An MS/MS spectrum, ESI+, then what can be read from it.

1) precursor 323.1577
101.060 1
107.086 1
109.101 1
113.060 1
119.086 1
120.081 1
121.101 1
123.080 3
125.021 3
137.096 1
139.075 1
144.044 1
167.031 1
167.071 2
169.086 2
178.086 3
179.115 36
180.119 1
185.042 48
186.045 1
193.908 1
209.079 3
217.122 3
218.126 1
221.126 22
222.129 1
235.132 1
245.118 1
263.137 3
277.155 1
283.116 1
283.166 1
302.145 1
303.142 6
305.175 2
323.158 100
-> Best ion formula, uncertain: C14H24N2NaO5+. Retention time: 3.8 min.
Peak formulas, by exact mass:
- 125.021 C4H6NaO3+
- 167.071 C9H11O3+
- 178.086 C10H12NO2+
- 179.115 C8H16N2NaO+
- 185.042 C6H10NaO5+
- 209.079 C9H14NaO4+
- 221.126 C10H18N2NaO2+
- 263.137 C12H20N2NaO3+
- 323.158 precursor

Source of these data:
Sample origin: Streptomyces sp.
MS platform: Q Exactive
Sample: material: culture extract; method: C18 reversed phase, positive mode DDA, Q Exactive; medium: ISP-2 agar; extract: methanol; time: 14 days
Dataset: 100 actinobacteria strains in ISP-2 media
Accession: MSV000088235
